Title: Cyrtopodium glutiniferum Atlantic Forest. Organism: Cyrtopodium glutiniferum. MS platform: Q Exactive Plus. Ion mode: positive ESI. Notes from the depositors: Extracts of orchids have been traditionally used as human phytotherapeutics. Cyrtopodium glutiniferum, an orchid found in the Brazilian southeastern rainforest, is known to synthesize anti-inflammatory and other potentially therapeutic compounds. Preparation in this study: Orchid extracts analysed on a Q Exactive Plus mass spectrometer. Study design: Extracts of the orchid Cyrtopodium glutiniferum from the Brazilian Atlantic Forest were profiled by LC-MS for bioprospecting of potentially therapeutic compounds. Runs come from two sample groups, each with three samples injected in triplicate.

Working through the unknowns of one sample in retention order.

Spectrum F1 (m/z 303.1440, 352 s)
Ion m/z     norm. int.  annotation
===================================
70.0659     8.3
84.0814     8.1
85.0289     6.8         C4H5O2+
86.0970     6.1
97.0290     12.0        C5H5O2+
107.0497    51.8        C7H7O+
112.0760    6.3
121.0650    5.5         C8H9O+
125.0599    6.2         C7H9O2+
126.0551    4.9
127.0396    5.3         C6H7O3+
137.0603    16.4        C8H9O2+
138.0633    5.3
142.0863    6.3
167.0707    100.0       C9H11O3+
168.0755    10.9
184.0974    5.5
206.0840    4.8
211.0985    8.8
267.1134    12.5
285.1240    17.4
286.1198    11.5
Call: C14H23O7+; most likely C14H22O7 as [M+H]+. No structure assigned. A better scan would help confirm this.

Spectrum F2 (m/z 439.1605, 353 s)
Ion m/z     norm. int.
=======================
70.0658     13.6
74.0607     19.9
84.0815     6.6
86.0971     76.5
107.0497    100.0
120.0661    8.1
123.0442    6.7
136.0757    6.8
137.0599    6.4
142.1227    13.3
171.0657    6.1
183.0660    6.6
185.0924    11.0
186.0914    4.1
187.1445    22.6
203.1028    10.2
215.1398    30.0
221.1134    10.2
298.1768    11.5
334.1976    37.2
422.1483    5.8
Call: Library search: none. No confident formula. Small ions: 171.0657 C8H11O4+, 123.0442 C7H7O2+, 120.0661 C4H10NO3+, 107.0497 C7H7O+, 86.0971 C5H12N+, 84.0815 C5H10N+, 74.0607 C3H8NO+, 70.0658 C4H8N+. Commonly read as 86.0971 (leucine or isoleucine immonium), though other structures fit.

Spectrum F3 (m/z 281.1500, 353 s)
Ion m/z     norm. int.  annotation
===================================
88.0764     3.3         C4H10NO+
147.0920    54.3        C9H11N2+
148.0955    5.8
281.1501    100.0       C14H21N2O4+ precursor
Call: Best ion formula, uncertain: C14H21N2O4+.

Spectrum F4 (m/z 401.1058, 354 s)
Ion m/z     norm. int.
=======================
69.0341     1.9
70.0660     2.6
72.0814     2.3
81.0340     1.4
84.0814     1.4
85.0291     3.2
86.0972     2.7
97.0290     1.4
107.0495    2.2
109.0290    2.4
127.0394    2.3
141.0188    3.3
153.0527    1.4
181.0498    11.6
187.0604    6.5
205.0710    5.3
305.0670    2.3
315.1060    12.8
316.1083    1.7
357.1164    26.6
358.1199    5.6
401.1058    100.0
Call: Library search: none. No confident formula. Precursor loses CO2 to 357.1164, C3H2O3 to 315.1060. Small ions: 141.0188 C6H5O4+, 127.0394 C6H7O3+, 109.0290 C6H5O2+, 107.0495 C7H7O+, 97.0290 C5H5O2+, 86.0972 C5H12N+, 85.0291 C4H5O2+, 84.0814 C5H10N+, 81.0340 C5H5O+, 72.0814 C4H10N+, 69.0341 C4H5O+.

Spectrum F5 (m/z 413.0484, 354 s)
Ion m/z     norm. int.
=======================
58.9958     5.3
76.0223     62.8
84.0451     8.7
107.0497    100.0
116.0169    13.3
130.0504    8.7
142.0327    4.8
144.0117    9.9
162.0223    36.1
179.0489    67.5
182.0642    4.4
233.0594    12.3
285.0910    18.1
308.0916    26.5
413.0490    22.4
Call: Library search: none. No confident formula. Small ions: 130.0504 C5H8NO3+, 107.0497 C7H7O+, 84.0451 C4H6NO+.

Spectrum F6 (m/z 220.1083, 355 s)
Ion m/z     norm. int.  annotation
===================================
89.0602     10.5
91.0548     11.7        C7H7+
93.0704     8.8         C7H9+
105.0704    17.5        C8H9+
107.0496    29.2        C7H7O+
117.0703    9.7         C9H9+
133.0652    22.9        C9H9O+ loss of C2H5N3O
134.0711    11.2
146.0602    19.7        C9H8NO+ loss of C2H6N2O
151.0754    9.8         C9H11O2+ loss of C2H3N3
161.0599    18.2        C10H9O2+ loss of CH5N3
174.0915    24.2
175.0751    10.4        C9H9N3O+•
175.0874    11.0        C10H11N2O+ loss of CH3NO
178.0863    10.6        C10H12NO2+ loss of CH2N2
193.0858    9.7         C9H11N3O2+•
202.0849    62.2
202.0983    88.4        C11H12N3O+ loss of H2O
203.0862    18.6
203.1030    12.3
205.1596    22.3
220.1086    100.0       C11H14N3O2+ precursor
Call: C11H14N3O2+; most likely C11H13N3O2 as [M+H]+. No structure assigned.

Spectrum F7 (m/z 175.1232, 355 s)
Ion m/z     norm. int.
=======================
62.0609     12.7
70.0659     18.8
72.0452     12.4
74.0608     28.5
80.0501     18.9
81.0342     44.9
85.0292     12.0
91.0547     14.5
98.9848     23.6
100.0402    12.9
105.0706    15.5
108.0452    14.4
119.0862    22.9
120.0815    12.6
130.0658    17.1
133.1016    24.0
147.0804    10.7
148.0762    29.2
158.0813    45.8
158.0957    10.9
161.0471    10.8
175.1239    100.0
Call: Best ion formula, uncertain: C11H15N2+.

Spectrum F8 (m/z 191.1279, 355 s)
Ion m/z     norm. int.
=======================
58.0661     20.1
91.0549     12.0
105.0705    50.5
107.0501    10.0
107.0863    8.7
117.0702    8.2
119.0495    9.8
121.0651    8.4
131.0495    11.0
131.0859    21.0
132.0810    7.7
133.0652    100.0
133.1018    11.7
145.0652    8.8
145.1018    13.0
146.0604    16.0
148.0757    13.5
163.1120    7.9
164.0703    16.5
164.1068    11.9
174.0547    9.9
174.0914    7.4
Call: Best ion formula, uncertain: C9H19O4+. Another ion of the same compound would help confirm this. Some main peaks are unassigned, so the spectrum may be mixed.
